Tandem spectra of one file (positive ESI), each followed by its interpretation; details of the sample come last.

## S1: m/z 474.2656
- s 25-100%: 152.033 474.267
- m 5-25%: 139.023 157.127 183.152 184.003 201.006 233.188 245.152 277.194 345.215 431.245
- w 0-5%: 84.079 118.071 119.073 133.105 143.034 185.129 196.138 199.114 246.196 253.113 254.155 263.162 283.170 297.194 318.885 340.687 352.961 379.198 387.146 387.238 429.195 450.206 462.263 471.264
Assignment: Likely formula C25H41NO4S ([M+Na]+, ion C25H41NNaO4S+). A better scan would help confirm this. Estimated probability 0.75. Eluted at 488 s.
Chance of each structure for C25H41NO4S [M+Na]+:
CC(=O)NC(CS(=O)CC=C(C)CCC=C(C)CCC=C(C)CCC=C(C)C)C(=O)O (0.35)
something else (0.65)
Peaks:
474.267: precursor
143.034: C6H7O4+
133.105: C7H17S+

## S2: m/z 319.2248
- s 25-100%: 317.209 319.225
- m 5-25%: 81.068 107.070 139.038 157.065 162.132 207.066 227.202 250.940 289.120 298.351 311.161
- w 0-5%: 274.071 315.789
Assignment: Best ion formula, uncertain: C20H31O3+. A better scan would help confirm this. Eluted at 488 s.

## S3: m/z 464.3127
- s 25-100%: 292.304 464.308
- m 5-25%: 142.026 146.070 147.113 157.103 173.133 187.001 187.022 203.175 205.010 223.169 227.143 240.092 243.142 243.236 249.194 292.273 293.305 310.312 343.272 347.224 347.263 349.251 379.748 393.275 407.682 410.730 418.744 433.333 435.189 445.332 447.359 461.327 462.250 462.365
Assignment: Best ion formula, uncertain: C23H47NO6P+. A better scan would help confirm this. Eluted at 489 s.

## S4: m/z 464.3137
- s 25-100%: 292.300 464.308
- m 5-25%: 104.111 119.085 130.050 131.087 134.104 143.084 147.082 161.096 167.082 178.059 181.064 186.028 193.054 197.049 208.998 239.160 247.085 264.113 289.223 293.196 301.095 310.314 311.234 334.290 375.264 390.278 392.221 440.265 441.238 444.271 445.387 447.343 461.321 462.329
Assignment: A weak lead: LPE O-18:2, C23H46NO6P, [M+H]+. A better scan would help confirm this. Estimated probability 0.59. Eluted at 491 s.
Peaks:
464.308: precursor
392.221: C18H35NO6P+ (C5H12 lost)
390.278: C20H41NO4P+ (C3H6O2 lost)
375.264: C20H40O4P+ (C3H7NO2 lost)
292.300: C20H38N+
181.064: C13H9O+
167.082: C6H16O3P+
161.096: C11H13O+
143.084: C11H11+
131.087: C10H11+
130.050: C5H8NO3+
119.085: C9H11+

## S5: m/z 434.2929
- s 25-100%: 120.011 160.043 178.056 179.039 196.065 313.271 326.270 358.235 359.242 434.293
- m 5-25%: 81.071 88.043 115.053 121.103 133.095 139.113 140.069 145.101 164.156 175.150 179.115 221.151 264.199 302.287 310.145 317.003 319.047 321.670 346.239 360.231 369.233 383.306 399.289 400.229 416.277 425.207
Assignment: Best ion formula, uncertain: C22H44NO5S+. Estimated probability 0.83. Eluted at 492 s.
Chance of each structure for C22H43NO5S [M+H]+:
CCCCCCCCCCCCCCCC(=O)NC(CSCC(O)CO)C(=O)O (0.38)
5-(hexadecanoylamino)-3-methylsulfonylpentanoic acid, CCCCCCCCCCCCCCCC(=O)NCCC(CC(=O)O)S(C)(=O)=O (0.05)
CCCCCCCCCCCCCCCC(=O)NC(CSC(C)C(O)O)C(=O)O (0.04)
CCCCCCCCCCCCCCCC(=O)NC(CSC(CO)CO)C(=O)O (0.03)
something else (0.50)
Peaks:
434.293: precursor
346.239: C18H36NO3S+ (C4H8O2 lost)
326.270: C19H36NO3+
313.271: C19H37O3+
264.199: C13H30NO2S+
221.151: C14H21O2+
196.065: C6H14NO4S+
179.039: C6H11O4S+
175.150: C10H23S+
160.043: C6H10NO2S+
145.101: C11H13+
140.069: C7H10NO2+
121.103: C9H13+
120.011: C3H6NO2S+
115.053: C9H7+
81.071: C6H9+

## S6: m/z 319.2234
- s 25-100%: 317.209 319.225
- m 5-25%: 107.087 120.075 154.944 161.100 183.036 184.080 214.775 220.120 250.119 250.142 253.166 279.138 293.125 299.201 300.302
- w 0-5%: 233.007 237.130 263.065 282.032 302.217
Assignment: Ion formula C18H32NaO3+; adduct and structure open. Another ion of the same compound would help confirm this. Eluted at 492 s.

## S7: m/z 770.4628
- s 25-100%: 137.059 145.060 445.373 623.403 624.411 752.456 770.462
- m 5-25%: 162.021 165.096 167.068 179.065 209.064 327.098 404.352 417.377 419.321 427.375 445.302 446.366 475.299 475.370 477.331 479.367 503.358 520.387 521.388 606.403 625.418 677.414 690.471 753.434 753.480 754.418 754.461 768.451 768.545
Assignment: Precursor loses NH3 to 753.434, H2O to 752.456. Eluted at 493 s.

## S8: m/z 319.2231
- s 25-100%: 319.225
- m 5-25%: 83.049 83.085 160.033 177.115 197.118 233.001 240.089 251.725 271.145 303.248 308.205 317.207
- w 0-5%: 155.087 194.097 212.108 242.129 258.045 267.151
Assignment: Best ion formula, uncertain: C20H31O3+. A better scan would help confirm this. Eluted at 495 s.

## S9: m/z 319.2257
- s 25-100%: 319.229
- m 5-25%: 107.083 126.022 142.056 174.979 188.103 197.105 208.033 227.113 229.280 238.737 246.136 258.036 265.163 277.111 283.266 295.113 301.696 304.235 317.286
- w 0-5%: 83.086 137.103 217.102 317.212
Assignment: Best ion formula, uncertain: C20H31O3+. A better scan would help confirm this. Eluted at 495 s.

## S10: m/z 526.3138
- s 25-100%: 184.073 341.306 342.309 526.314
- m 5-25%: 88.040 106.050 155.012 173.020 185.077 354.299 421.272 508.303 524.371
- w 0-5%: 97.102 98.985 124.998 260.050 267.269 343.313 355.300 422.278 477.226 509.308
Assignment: A weak lead: LPS 18:0, C24H48NO9P, [M+H]+. Estimated probability 0.56. Eluted at 497 s.
Peaks:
526.314: precursor
508.303: C24H47NO8P+ (H2O lost)
421.272: C21H42O6P+
354.299: C21H40NO3+
341.306: C21H41O3+
184.073: C5H15NO4P+
173.020: C3H10O6P+
106.050: C3H8NO3+
88.040: C3H6NO2+

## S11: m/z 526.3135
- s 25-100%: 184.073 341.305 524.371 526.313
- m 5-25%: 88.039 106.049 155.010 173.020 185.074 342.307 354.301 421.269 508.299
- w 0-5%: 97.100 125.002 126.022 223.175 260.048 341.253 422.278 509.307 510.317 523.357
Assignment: A weak lead: LPS 18:0, C24H48NO9P, [M+H]+. Estimated probability 0.55. Eluted at 498 s.
Peaks:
526.313: precursor
508.299: C24H47NO8P+ (H2O lost)
421.269: C21H42O6P+
354.301: C21H40NO3+
341.305: C21H41O3+
184.073: C5H15NO4P+
173.020: C3H10O6P+
155.010: C3H8O5P+
106.049: C3H8NO3+
88.039: C3H6NO2+

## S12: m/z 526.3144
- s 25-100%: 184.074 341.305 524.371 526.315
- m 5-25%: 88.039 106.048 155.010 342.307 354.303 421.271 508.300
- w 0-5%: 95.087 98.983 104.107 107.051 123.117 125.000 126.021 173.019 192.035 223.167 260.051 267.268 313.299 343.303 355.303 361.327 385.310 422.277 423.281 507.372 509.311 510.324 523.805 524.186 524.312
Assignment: A weak lead: LPS 18:0, C24H48NO9P, [M+H]+. Estimated probability 0.56. Eluted at 500 s.
Peaks:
526.315: precursor
508.300: C24H47NO8P+ (H2O lost)
421.271: C21H42O6P+
341.305: C21H41O3+
155.010: C3H8O5P+
88.039: C3H6NO2+

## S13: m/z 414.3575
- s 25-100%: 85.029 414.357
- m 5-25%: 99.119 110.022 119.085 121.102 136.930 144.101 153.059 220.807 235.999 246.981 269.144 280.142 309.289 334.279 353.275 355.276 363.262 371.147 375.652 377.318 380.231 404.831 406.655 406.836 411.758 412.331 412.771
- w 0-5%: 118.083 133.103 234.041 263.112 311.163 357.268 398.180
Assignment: Best ion formula, uncertain: C24H48NO4+. Eluted at 501 s.

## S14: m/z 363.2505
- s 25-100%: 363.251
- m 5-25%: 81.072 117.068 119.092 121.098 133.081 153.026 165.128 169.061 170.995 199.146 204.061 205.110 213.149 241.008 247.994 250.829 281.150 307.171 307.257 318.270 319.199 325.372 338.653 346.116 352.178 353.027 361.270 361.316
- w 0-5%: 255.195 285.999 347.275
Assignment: Best ion formula, uncertain: C22H35O4+. A better scan would help confirm this. Eluted at 502 s.

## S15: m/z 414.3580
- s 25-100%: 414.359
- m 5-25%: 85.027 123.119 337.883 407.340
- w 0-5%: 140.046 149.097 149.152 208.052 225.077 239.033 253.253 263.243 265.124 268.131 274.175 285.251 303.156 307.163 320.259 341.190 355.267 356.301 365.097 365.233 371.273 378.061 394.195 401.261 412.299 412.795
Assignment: Best ion formula, uncertain: C24H48NO4+. Eluted at 504 s.

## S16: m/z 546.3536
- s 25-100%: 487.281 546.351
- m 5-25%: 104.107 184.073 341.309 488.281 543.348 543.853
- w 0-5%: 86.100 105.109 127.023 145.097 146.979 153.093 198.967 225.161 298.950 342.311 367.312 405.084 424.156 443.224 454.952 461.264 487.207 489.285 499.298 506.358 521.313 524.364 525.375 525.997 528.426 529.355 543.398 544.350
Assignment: A weak lead: LPC 18:0, C26H54NO7P, [M+Na]+. Estimated probability 0.52. Eluted at 505 s.
Peaks:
546.351: precursor
487.281: C23H45NaO7P+ (C3H9N lost)
461.264: C21H43NaO7P+ (C5H11N lost)
104.107: C5H14NO+

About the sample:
Sample origin: Mus musculus
Mass spectrometer: maXis
Study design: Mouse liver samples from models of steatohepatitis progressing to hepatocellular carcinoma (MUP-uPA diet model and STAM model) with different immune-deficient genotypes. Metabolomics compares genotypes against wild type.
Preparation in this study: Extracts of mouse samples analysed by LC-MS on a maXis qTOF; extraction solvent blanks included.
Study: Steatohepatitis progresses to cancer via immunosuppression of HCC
Tags: HCC, NAFLD, NASH
